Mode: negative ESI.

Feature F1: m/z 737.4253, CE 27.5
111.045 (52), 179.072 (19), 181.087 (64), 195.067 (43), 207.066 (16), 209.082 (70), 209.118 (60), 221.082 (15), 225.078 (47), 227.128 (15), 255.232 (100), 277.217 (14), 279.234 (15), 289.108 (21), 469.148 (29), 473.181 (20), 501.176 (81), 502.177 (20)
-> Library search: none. No confident formula. Small ions: 111.045 C6H7O2-.

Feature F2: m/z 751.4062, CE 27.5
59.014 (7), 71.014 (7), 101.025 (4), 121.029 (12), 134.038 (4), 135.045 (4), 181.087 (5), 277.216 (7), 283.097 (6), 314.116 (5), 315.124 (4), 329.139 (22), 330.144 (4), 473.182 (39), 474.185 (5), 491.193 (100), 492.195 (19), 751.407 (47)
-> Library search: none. No confident formula. Small ions: 71.014 C3H3O2-, 59.014 C2H3O2-.

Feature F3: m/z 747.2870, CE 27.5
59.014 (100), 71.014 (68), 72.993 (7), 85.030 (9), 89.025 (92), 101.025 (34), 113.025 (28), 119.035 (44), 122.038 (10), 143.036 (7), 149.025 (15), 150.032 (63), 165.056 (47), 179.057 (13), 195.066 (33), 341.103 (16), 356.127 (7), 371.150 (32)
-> Tentative composition C37H47O16-. Confidence 0.57.
Peaks:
371.150: C21H23O6-
341.103: C19H17O6-
195.066: C10H11O4-
179.057: C6H11O6-
165.056: C9H9O3-
150.032: C8H6O3-•
149.025: C8H5O3-
143.036: C6H7O4-
122.038: C7H6O2-•
119.035: C4H7O4-
113.025: C5H5O3-
101.025: C4H5O3-
89.025: C3H5O3-
85.030: C4H5O2-
72.993: C2HO3-
71.014: C3H3O2-
59.014: C2H3O2-

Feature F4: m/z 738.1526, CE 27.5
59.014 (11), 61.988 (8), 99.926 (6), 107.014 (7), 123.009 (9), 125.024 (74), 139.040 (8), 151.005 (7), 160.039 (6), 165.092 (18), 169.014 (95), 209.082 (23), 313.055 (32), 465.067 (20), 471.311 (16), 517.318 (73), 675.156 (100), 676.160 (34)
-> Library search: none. No confident formula. Small ions: 139.040 C7H7O3-, 125.024 C6H5O3-, 59.014 C2H3O2-.

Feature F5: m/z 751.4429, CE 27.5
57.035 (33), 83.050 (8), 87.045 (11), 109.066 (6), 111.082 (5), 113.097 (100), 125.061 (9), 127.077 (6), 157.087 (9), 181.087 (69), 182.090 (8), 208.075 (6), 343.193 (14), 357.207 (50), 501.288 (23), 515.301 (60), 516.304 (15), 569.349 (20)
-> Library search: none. Ranked ion formulas (unconfirmed): C44H63O10- (92% of fragment height). If right, neutral C44H64O10, [M-H]-. If C44H63O10-: fragments: 569.349 C34H49O7-, 515.301 C30H43O7-, 501.288 C29H41O7-, 357.207 C22H29O4-, 343.193 C21H27O4-, 181.087 C10H13O3-, 157.087 C8H13O3-, 127.077 C7H11O2-, 125.061 C7H9O2-, 113.097 C7H13O-, 111.082 C7H11O-, 109.066 C7H9O-, 87.045 C4H7O2-, 83.050 C5H7O-, 57.035 C3H5O-.

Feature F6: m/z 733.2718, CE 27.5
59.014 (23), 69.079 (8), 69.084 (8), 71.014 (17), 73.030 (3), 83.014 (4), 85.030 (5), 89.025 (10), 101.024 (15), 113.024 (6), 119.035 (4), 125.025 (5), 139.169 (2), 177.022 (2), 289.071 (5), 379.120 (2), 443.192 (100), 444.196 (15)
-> Tentative composition C36H45O16-. Confidence 0.58.
Peaks:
443.192: C21H31O10-
289.071: C15H13O6-
125.025: C6H5O3-
113.024: C5H5O3-
101.024: C4H5O3-
89.025: C3H5O3-
85.030: C4H5O2-
71.014: C3H3O2-
59.014: C2H3O2-

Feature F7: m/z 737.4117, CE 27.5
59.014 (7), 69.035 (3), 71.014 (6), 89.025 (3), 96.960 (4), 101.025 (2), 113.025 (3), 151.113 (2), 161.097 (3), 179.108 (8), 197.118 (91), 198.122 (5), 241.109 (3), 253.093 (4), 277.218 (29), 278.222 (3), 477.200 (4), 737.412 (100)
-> Likely formula C39H62O13 ([M-H]-, ion C39H61O13-). Confidence 0.77.
Peaks:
737.412: C39H61O13- (precursor)
477.200: C21H33O12-
277.218: C18H29O2-
197.118: C11H17O3-
179.108: C11H15O2-
71.014: C3H3O2-
59.014: C2H3O2-

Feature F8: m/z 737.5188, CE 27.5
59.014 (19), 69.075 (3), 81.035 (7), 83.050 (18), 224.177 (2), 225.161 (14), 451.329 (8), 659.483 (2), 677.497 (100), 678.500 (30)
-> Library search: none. No confident formula. Losses from the precursor: C2H4O2 to 677.497. Small ions: 83.050 C5H7O-, 81.035 C5H5O-, 59.014 C2H3O2-.

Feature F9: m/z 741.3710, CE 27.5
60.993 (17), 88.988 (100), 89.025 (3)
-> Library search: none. Ranked ion formulas (unconfirmed): C37H57O15- (91% of fragment height). If right, neutral C37H58O15, [M-H]-. If C37H57O15-: fragments: 88.988 C2HO4-, 60.993 CHO3-.

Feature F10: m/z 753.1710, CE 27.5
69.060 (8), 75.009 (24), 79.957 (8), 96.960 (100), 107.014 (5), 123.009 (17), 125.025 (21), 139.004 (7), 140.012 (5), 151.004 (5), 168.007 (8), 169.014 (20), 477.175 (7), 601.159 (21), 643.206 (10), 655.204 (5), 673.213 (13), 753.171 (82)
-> Tentative composition C33H37O18S-. Confidence 0.57.
Peaks:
753.171: C33H37O18S- (precursor)
673.213: C33H37O15- (loss of SO3)
655.204: C33H35O14- (loss of H2O4S)
643.206: C32H35O14- (loss of CH2O4S)
477.175: C28H29O5S-
169.014: C7H5O5-
125.025: C6H5O3-
96.960: HO4S-
75.009: C2H3O3-

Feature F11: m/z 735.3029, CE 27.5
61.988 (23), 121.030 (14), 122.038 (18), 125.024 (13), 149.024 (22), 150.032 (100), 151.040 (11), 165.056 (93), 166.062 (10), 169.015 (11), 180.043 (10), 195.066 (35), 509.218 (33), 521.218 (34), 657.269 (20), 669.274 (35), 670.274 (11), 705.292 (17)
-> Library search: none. No confident formula. Losses from the precursor: CH2O to 705.292. Small ions: 125.024 C6H5O3-.

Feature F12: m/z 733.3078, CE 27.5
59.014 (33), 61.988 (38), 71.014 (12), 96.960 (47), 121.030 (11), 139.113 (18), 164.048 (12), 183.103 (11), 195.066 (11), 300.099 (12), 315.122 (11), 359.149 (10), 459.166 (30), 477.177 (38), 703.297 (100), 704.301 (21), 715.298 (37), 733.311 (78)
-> Tentative composition C37H49O15-. Confidence 0.58.
Peaks:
733.311: C37H49O15- (precursor)
715.298: C37H47O14- (loss of H2O)
703.297: C36H47O14- (loss of CH2O)
477.177: C24H29O10-
459.166: C24H27O9-
183.103: C10H15O3-
164.048: C9H8O3-•
139.113: C9H15O-
121.030: C7H5O2-
71.014: C3H3O2-
59.014: C2H3O2-

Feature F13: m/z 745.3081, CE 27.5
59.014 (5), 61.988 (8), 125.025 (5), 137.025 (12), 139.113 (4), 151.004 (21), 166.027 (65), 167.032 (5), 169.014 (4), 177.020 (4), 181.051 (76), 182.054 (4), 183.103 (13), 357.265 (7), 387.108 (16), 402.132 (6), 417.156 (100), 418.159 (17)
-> Tentative composition C38H49O15-. Confidence 0.82.
Peaks:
417.156: C22H25O8-
387.108: C20H19O8-
357.265: C20H37O5-
183.103: C10H15O3-
181.051: C9H9O4-
177.020: C9H5O4-
169.014: C7H5O5-
166.027: C8H6O4-•
137.025: C7H5O3-
125.025: C6H5O3-
59.014: C2H3O2-

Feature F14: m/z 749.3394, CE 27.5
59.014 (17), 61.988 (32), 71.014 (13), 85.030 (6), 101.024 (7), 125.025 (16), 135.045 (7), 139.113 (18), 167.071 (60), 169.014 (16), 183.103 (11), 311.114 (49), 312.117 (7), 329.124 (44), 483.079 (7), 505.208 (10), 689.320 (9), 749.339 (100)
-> Tentative composition C38H53O15-. Confidence 0.84.
Peaks:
749.339: C38H53O15- (precursor)
689.320: C36H49O13- (loss of C2H4O2)
505.208: C26H33O10-
483.079: C20H19O14-
329.124: C15H21O8-
311.114: C15H19O7-
183.103: C10H15O3-
169.014: C7H5O5-
167.071: C9H11O3-
139.113: C9H15O-
135.045: C8H7O2-
125.025: C6H5O3-
101.024: C4H5O3-
85.030: C4H5O2-
71.014: C3H3O2-
59.014: C2H3O2-

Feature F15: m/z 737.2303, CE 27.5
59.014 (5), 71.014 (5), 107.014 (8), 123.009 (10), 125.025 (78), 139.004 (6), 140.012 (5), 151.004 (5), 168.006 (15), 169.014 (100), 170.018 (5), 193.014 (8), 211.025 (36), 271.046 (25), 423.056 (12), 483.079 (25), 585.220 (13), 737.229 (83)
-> Likely formula C34H42O18 ([M-H]-, ion C34H41O18-). Confidence 0.84.
Peaks:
737.229: C34H41O18- (precursor)
585.220: C27H37O14- (loss of C7H4O4)
483.079: C20H19O14-
423.056: C18H15O12-
271.046: C11H11O8-
211.025: C9H7O6-
193.014: C9H5O5-
169.014: C7H5O5-
168.006: C7H4O5-•
125.025: C6H5O3-
71.014: C3H3O2-
59.014: C2H3O2-

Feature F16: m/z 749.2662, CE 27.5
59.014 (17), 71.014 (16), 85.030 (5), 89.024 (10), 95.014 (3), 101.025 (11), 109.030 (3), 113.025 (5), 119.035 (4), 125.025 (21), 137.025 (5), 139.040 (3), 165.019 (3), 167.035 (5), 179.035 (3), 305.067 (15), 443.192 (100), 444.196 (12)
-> Tentative composition C36H45O17-. Confidence 0.58.
Peaks:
443.192: C21H31O10-
305.067: C15H13O7-
167.035: C8H7O4-
137.025: C7H5O3-
125.025: C6H5O3-
119.035: C4H7O4-
113.025: C5H5O3-
101.025: C4H5O3-
89.024: C3H5O3-
85.030: C4H5O2-
71.014: C3H3O2-
59.014: C2H3O2-

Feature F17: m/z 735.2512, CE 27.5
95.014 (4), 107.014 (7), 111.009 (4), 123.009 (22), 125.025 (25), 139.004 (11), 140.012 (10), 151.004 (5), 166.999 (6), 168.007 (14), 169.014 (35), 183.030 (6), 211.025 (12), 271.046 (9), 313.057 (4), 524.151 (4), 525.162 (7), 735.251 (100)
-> Likely formula C35H44O17 ([M-H]-, ion C35H43O17-). Confidence 0.88.
Peaks:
735.251: C35H43O17- (precursor)
525.162: C24H29O13-
313.057: C13H13O9-
271.046: C11H11O8-
211.025: C9H7O6-
183.030: C8H7O5-
169.014: C7H5O5-
168.007: C7H4O5-•
140.012: C6H4O4-•
125.025: C6H5O3-
111.009: C5H3O3-
95.014: C5H3O2-

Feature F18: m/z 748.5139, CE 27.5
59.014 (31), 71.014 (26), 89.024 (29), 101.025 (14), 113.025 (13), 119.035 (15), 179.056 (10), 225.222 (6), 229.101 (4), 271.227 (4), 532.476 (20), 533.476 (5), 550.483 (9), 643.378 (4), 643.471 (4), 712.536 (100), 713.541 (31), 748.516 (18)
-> Tentatively the lipid HexCer 34:2;O3 (C40H75NO9, [M+Cl]-). Confidence 0.54.
Peaks:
748.516: C40H75ClNO9- (precursor)
712.536: C40H74NO9- (loss of HCl)
550.483: C34H64NO4- (loss of C6H11ClO5)
532.476: C34H62NO3-
229.101: C12H18ClO2-
225.222: C15H29O-
179.056: C6H11O6-
119.035: C4H7O4-
113.025: C5H5O3-
101.025: C4H5O3-
89.024: C3H5O3-
71.014: C3H3O2-
59.014: C2H3O2-

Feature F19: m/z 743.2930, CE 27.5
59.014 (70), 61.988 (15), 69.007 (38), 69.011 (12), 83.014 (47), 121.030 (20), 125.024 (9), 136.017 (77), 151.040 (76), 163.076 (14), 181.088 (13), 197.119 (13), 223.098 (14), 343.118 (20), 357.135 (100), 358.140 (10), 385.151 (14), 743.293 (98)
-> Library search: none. Ranked ion formulas (unconfirmed): C39H43N4O11- (90% of fragment height). Small ions: 125.024 C6H5O3-, 83.014 C4H3O2-, 59.014 C2H3O2-.

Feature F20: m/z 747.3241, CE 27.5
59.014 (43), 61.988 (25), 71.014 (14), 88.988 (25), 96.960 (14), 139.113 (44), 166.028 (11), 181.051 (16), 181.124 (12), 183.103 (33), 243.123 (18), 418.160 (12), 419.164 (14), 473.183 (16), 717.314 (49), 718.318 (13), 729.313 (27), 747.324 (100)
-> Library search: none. Ranked ion formulas (unconfirmed): C39H47N4O11- (92% of fragment height). Losses from the precursor: H2O to 729.313, CH2O to 717.314. Small ions: 139.113 C9H15O-, 71.014 C3H3O2-, 59.014 C2H3O2-.

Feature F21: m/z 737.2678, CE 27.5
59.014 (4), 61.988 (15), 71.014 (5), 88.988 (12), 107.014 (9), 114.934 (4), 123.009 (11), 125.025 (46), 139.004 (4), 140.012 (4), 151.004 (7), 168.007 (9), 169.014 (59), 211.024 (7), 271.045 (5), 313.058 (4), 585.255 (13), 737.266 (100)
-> Tentative composition C35H45O17-. Confidence 0.79.
Peaks:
737.266: C35H45O17- (precursor)
585.255: C28H41O13- (loss of C7H4O4)
313.058: C13H13O9-
211.024: C9H7O6-
169.014: C7H5O5-
168.007: C7H4O5-•
125.025: C6H5O3-
88.988: C2HO4-
71.014: C3H3O2-
59.014: C2H3O2-

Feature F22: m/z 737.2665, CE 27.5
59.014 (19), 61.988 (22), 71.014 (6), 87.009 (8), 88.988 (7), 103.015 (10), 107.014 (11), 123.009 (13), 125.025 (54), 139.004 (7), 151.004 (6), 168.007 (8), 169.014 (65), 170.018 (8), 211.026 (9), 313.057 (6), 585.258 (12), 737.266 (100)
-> Tentative composition C35H45O17-. Confidence 0.79.
Peaks:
737.266: C35H45O17- (precursor)
585.258: C28H41O13- (loss of C7H4O4)
313.057: C13H13O9-
211.026: C9H7O6-
169.014: C7H5O5-
168.007: C7H4O5-•
125.025: C6H5O3-
88.988: C2HO4-
87.009: C3H3O3-
71.014: C3H3O2-
59.014: C2H3O2-

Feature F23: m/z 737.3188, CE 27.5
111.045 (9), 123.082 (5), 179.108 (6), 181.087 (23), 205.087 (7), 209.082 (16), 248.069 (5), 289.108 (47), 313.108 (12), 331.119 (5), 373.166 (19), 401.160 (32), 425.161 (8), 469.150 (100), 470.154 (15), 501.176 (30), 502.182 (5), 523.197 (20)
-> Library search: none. Ranked ion formulas (unconfirmed): C41H45N4O9- (97% of fragment height). Small ions: 123.082 C8H11O-, 111.045 C6H7O2-.

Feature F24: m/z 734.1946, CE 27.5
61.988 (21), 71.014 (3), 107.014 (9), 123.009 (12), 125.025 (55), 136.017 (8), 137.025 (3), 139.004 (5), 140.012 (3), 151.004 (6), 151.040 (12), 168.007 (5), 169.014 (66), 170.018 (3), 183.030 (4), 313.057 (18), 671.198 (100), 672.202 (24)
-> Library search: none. No confident formula. Small ions: 125.025 C6H5O3-.

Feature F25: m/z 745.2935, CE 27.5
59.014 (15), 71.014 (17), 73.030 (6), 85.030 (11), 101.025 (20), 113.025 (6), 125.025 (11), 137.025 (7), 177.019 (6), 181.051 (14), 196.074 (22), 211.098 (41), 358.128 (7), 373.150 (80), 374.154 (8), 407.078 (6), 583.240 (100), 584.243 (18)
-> Tentative composition C34H49O18-. Confidence 0.84.
Peaks:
583.240: C28H39O13- (loss of C6H10O5)
407.078: C22H15O8-
373.150: C17H25O9-
211.098: C11H15O4-
196.074: C10H12O4-•
181.051: C9H9O4-
177.019: C9H5O4-
137.025: C7H5O3-
125.025: C6H5O3-
113.025: C5H5O3-
101.025: C4H5O3-
85.030: C4H5O2-
73.030: C3H5O2-
71.014: C3H3O2-
59.014: C2H3O2-

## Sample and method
Species named by the depositors: Callistemon rigidus
Mass spectrometer: Q Exactive
Dataset: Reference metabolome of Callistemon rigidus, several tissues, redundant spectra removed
